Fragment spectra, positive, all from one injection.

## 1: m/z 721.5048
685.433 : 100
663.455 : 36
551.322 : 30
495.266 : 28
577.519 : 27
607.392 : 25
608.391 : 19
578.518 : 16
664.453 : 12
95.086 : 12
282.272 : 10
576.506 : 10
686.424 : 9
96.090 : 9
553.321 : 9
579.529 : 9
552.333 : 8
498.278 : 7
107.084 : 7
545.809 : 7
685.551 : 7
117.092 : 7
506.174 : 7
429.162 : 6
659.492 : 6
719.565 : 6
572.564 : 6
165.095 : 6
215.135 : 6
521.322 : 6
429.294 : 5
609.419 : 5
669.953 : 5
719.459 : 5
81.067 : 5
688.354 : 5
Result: Ion formula probably C44H70N2O4P+. This ion alone may not settle the call. Estimated probability 0.70. RT 586 s.
Peaks: 95.086 C7H11+; 495.266 C30H40O4P+; 498.278 C29H41NO4P+; 551.322 C34H48O4P+; 553.321 C32H46N2O4P+; 663.455 C42H64O4P+ loss of C2H6N2

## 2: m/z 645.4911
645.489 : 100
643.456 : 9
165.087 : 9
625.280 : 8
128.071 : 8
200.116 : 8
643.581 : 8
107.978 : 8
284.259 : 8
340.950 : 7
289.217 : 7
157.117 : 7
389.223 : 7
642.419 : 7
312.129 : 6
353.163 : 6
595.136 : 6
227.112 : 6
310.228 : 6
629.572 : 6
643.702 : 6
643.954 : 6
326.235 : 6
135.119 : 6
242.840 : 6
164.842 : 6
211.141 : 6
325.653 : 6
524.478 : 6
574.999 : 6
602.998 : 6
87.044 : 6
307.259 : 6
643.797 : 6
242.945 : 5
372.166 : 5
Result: Ion formula probably C34H70NaO9+. This ion alone may not settle the call. RT 602 s.

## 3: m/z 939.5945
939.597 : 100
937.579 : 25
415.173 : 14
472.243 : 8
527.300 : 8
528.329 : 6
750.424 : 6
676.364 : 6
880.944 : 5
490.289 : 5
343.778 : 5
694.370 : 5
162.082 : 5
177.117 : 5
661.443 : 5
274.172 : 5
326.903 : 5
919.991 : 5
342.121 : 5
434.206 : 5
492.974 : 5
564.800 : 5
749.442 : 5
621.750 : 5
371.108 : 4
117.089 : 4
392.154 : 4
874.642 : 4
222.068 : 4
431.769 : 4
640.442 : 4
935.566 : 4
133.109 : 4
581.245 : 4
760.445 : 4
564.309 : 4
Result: Ion formula probably C56H84NaO10+. This ion alone may not settle the call. Estimated probability 0.78. RT 608 s.
Peaks: 581.245 C34H38NaO7+; 749.442 C46H62NaO7+; 939.597 C56H84NaO10+ (precursor)

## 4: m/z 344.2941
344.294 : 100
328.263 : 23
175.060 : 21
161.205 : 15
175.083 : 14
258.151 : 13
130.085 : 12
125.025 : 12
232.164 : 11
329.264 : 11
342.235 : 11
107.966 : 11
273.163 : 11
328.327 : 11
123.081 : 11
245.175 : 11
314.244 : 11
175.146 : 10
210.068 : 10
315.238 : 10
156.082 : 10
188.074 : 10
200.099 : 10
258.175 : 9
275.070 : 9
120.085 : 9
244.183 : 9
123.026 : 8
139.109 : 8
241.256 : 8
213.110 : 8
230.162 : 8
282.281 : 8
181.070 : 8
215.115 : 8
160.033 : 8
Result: Ion formula probably C23H38NO+. RT 619 s.

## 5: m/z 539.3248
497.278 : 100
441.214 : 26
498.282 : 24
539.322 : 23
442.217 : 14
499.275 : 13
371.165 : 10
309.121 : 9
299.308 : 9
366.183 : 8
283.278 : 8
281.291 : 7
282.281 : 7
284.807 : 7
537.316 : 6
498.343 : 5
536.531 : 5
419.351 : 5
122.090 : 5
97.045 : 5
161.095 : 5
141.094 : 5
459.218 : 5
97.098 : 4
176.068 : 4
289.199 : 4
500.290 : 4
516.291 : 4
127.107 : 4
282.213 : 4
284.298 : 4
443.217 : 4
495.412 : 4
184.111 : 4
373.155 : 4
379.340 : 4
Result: Likely formula C31H49O4P ([M+Na]+, ion C31H49NaO4P+). Likely class: Organic phosphoric acids and derivatives. This ion alone may not settle the call. Estimated probability 0.87. RT 623 s.
Peaks: 161.095 C11H13O+; 309.121 C14H23NaO4P+; 441.214 C24H35NaO4P+ loss of C7H14; 497.278 C28H43NaO4P+ loss of C3H6

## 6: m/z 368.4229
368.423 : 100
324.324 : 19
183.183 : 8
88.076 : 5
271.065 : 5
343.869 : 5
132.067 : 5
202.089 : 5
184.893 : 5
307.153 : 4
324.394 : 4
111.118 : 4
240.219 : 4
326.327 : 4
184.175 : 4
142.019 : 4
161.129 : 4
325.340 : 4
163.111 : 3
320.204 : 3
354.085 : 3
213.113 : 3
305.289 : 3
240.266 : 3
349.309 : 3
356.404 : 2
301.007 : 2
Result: Ion formula probably C25H54N+. This scan alone may not settle the call. RT 628 s.

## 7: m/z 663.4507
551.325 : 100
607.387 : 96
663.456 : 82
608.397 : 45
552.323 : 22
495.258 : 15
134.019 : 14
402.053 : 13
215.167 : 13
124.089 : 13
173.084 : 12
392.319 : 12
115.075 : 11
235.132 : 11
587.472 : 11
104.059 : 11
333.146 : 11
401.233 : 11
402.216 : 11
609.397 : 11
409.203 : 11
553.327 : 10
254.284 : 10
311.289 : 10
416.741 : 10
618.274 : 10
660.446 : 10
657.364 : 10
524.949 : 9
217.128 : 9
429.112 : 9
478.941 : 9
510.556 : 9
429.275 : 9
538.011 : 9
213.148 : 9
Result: Likely formula C42H63O4P ([M+H]+, ion C42H64O4P+). Likely class: Organic phosphoric acids and derivatives. Estimated probability 0.82. RT 628 s.
Peaks: 551.325 C34H48O4P+; 607.387 C38H56O4P+ loss of C4H8; 663.456 C42H64O4P+ (precursor)
Possible structures for C42H63O4P [M+H]+ (probability): Tris(2,4-di-tert-butylphenyl)phosphate, CC(C)(C)c1ccc(OP(=O)(Oc2ccc(C(C)(C)C)cc2C(C)(C)C)Oc2ccc(C(C)(C)C)cc2C(C)(C)C)c(C(C)(C)C)c1 32%; other 68%

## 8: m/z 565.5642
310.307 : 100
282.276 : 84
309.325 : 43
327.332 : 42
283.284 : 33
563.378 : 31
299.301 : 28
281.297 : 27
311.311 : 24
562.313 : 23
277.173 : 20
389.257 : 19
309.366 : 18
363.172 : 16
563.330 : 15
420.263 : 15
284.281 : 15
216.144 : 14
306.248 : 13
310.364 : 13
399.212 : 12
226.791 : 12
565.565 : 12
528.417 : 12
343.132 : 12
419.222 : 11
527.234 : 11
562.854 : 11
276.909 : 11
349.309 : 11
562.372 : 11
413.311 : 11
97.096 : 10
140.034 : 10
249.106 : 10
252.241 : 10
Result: Ion formula probably C36H73N2O2+. Some main peaks are unassigned, so the spectrum may be mixed. RT 628 s.

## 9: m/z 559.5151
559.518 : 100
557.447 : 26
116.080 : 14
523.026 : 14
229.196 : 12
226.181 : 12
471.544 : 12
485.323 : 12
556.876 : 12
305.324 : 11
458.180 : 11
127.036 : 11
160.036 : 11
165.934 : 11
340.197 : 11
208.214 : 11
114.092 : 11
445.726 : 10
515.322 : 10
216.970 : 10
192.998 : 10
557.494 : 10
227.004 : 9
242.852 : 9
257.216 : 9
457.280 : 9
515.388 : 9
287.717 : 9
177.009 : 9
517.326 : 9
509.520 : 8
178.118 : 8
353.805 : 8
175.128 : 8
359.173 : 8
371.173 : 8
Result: Ion formula probably C34H68N2NaO2+. This ion alone may not settle the call. RT 631 s.

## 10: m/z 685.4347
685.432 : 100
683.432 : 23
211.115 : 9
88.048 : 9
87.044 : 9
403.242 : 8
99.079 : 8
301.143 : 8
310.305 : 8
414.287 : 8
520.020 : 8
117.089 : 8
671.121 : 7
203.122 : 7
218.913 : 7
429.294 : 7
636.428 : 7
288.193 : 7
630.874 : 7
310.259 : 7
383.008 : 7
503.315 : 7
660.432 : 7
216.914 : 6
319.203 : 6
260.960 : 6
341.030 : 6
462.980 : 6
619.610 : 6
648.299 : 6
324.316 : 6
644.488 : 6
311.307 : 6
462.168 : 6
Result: Composition C42H63NaO4P+; not identified further. This ion alone may not settle the call. RT 632 s.

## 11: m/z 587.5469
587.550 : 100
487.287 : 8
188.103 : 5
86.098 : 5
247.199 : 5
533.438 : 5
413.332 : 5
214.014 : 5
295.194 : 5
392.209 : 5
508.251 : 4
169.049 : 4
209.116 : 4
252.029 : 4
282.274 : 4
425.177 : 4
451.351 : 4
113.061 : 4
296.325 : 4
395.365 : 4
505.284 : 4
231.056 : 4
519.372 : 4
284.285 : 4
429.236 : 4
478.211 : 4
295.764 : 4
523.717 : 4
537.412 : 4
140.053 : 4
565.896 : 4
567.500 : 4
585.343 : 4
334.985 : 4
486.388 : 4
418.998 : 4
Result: Composition C36H72N2NaO2+; not identified further. This ion alone may not settle the call. RT 636 s.

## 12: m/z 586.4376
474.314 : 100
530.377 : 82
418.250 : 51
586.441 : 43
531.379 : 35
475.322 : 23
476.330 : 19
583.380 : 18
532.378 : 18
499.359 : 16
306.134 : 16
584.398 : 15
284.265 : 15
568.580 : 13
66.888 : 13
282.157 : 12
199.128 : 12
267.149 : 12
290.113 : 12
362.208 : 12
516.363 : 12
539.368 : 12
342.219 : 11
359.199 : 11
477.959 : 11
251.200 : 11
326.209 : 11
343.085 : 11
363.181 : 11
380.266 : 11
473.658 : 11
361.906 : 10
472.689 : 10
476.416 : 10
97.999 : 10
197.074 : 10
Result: Ion formula probably C38H56N3O2+. This scan alone may not settle the call. Estimated probability 0.71. RT 708 s.
Peaks: 251.200 C16H27O2+; 267.149 C17H19N2O+; 282.157 C17H20N3O+; 326.209 C21H28NO2+; 359.199 C25H27O2+; 362.208 C24H28NO2+; 380.266 C24H34N3O+; 418.250 C26H32N3O2+; 474.314 C30H40N3O2+; 476.330 C35H42N+; 499.359 C35H47O2+ loss of C3H9N3; 530.377 C34H48N3O2+ loss of C4H8; 586.441 C38H56N3O2+ (precursor)

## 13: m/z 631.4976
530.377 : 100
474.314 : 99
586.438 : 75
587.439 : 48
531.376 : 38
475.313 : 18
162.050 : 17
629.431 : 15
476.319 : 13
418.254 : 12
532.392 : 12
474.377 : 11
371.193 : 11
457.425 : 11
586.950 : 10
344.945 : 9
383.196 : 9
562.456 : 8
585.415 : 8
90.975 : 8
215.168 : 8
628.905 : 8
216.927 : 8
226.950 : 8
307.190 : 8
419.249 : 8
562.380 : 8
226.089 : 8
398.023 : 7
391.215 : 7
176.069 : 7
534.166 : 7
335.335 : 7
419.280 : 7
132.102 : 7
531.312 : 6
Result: Mass differences fit C2H7N to 586.438. By mass alone: 132.102 C6H14NO2+. No formula scored well. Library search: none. RT 710 s.

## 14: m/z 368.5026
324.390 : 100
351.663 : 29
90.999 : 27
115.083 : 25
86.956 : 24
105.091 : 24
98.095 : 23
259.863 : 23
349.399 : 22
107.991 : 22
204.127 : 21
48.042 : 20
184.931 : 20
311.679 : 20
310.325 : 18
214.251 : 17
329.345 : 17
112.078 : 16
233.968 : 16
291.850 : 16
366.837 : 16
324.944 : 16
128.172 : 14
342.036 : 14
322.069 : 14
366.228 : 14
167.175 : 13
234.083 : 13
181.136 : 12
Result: By mass alone: 105.091 C5H13O2+, 98.095 C6H12N+. No formula scored well. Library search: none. RT 722 s.

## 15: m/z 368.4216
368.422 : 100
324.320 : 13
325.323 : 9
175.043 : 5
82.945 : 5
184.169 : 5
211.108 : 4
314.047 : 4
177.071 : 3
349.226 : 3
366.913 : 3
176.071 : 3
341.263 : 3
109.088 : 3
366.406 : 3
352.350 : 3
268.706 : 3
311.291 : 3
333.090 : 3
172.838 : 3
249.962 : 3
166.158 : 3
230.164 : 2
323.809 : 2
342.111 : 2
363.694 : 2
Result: Ion formula probably C25H54N+. This scan alone may not settle the call. RT 755 s.

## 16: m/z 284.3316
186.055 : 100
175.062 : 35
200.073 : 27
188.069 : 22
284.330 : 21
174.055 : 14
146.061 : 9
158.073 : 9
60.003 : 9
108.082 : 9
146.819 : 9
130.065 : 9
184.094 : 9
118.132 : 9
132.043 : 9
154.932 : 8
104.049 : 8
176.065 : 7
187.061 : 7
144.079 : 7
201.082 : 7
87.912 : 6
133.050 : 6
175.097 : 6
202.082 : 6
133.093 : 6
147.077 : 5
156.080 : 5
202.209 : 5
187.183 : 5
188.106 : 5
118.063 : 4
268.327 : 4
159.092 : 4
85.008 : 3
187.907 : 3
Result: No formula scored well. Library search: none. RT 771 s.

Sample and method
Source: Pseudomonas aeruginosa
MS platform: maXis
Preparation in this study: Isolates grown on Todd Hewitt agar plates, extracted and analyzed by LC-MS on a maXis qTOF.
Medium: Todd Hewitt agar
Material: clinical isolate from cystic fibrosis patient
Dataset: CF Strains Todd Hewitt Agar
Keywords: Cystic fibrosis, bacterial isolates
Repository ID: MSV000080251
